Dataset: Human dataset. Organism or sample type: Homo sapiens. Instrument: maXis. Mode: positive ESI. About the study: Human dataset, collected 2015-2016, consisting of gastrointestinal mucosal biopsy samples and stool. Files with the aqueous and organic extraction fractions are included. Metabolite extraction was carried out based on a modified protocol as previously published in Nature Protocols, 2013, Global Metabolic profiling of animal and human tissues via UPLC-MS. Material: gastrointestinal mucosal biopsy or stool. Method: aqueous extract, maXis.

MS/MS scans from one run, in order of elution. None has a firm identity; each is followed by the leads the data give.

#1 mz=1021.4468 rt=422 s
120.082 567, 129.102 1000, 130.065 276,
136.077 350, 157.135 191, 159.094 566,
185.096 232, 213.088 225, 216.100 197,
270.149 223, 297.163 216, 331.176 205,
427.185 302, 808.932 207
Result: Small ions: 130.065 C9H8N+. Possible markers: 130.065 (indole methylene).

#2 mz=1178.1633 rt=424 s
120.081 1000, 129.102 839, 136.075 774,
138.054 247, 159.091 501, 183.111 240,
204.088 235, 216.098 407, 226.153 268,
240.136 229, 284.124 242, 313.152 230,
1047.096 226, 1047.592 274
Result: Small ions: 159.091 C10H11N2+. Possible markers: 159.091 (tryptophan immonium).

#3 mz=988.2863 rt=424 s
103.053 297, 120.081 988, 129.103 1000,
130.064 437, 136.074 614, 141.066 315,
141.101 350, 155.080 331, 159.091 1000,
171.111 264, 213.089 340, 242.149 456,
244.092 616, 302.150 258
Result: Small ions: 159.091 C10H11N2+, 130.064 C9H8N+. Possible markers: 159.091 (tryptophan immonium), 130.064 (indole methylene).

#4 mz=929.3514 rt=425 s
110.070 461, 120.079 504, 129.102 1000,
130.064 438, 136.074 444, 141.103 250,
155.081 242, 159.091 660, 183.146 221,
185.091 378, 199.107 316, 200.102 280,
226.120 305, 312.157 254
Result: Small ions: 159.091 C10H11N2+, 110.070 C5H8N3+. Possible markers: 159.091 (tryptophan immonium), 110.070 (histidine immonium).

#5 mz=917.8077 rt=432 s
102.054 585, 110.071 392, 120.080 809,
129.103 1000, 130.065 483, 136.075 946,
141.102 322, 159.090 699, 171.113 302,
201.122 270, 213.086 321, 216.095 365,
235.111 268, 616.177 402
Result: Small ions: 130.065 C9H8N+, 110.071 C5H8N3+, 102.054 C4H8NO2+. Possible markers: 130.065 (indole methylene), 110.071 (histidine immonium).

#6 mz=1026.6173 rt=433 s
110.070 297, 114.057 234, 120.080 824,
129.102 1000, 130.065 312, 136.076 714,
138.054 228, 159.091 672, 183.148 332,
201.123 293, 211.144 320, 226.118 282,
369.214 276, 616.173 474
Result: Small ions: 159.091 C10H11N2+, 130.065 C9H8N+, 110.070 C5H8N3+. Possible markers: 159.091 (tryptophan immonium), 130.065 (indole methylene), 110.070 (histidine immonium).

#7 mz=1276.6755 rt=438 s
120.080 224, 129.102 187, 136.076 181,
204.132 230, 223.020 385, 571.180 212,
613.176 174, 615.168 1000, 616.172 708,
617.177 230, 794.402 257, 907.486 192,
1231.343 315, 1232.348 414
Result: Small ions: 136.076 C8H10NO+. Possible markers: 136.076 (tyrosine immonium).

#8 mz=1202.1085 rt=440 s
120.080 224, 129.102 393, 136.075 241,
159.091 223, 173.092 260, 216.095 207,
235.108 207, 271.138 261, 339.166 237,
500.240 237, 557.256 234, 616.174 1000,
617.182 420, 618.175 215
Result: Small ions: 159.091 C10H11N2+. Possible markers: 159.091 (tryptophan immonium).

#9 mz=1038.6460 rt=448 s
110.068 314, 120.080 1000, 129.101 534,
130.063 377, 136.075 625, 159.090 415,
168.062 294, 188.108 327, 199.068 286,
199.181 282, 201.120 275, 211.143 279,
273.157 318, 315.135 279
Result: Small ions: 136.075 C8H10NO+. Possible markers: 136.075 (tyrosine immonium).

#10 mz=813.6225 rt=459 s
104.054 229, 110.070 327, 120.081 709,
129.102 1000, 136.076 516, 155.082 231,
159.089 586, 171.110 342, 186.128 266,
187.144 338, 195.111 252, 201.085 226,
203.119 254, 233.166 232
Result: Small ions: 136.076 C8H10NO+. Possible markers: 136.076 (tyrosine immonium).

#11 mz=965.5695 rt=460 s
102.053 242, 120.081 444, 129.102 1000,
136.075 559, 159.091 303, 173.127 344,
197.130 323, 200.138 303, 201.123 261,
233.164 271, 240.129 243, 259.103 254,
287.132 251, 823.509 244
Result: Small ions: 159.091 C10H11N2+, 136.075 C8H10NO+. Possible markers: 159.091 (tryptophan immonium), 136.075 (tyrosine immonium).

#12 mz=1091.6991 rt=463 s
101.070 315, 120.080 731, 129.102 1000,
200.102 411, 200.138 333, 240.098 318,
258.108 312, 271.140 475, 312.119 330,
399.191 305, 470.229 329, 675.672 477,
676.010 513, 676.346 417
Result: Small ions: 101.070 C4H9N2O+.

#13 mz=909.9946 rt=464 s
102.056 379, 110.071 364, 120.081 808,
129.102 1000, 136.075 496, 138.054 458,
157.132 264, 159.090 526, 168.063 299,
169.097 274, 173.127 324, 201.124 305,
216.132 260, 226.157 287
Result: Small ions: 159.090 C10H11N2+. Possible markers: 159.090 (tryptophan immonium).

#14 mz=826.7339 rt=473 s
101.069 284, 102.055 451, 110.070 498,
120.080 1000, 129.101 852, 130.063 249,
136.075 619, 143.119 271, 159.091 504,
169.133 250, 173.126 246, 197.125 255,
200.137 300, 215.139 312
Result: Small ions: 159.091 C10H11N2+, 110.070 C5H8N3+, 102.055 C4H8NO2+. Possible markers: 159.091 (tryptophan immonium), 110.070 (histidine immonium).

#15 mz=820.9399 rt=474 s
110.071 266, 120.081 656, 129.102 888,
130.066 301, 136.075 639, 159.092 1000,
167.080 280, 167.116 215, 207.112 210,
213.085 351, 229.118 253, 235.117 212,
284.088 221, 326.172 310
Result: No confident match or formula.

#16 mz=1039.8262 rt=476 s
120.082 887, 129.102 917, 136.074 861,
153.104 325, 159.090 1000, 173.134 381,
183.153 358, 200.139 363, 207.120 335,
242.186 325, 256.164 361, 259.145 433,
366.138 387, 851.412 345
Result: Small ions: 159.090 C10H11N2+. Possible markers: 159.090 (tryptophan immonium).

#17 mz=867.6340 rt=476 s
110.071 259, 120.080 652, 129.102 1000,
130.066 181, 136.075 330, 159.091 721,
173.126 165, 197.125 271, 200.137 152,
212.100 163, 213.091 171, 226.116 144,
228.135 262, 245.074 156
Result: Small ions: 159.091 C10H11N2+. Possible markers: 159.091 (tryptophan immonium).

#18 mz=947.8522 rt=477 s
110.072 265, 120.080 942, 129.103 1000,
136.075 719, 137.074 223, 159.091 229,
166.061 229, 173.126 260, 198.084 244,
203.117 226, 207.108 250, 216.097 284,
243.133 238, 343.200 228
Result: Small ions: 159.091 C10H11N2+. Possible markers: 159.091 (tryptophan immonium).

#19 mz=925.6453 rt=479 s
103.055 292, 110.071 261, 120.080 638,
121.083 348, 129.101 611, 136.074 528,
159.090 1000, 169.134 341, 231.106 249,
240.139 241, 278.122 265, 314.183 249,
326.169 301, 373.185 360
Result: Small ions: 169.134 C9H17N2O+.

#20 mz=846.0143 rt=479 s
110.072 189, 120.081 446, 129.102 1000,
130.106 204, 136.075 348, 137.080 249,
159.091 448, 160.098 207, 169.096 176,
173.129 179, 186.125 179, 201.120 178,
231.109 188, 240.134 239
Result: Small ions: 159.091 C10H11N2+. Possible markers: 159.091 (tryptophan immonium).

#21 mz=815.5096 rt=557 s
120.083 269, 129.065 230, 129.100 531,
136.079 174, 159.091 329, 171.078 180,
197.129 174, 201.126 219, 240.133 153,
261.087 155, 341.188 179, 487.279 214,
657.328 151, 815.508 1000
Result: Small ions: 159.091 C10H11N2+, 129.065 C5H9N2O2+. Possible markers: 159.091 (tryptophan immonium).

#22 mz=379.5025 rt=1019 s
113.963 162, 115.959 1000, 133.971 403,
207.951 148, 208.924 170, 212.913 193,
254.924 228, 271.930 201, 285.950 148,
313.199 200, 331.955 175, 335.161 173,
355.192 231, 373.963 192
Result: Likely inorganic or metal-containing ion.
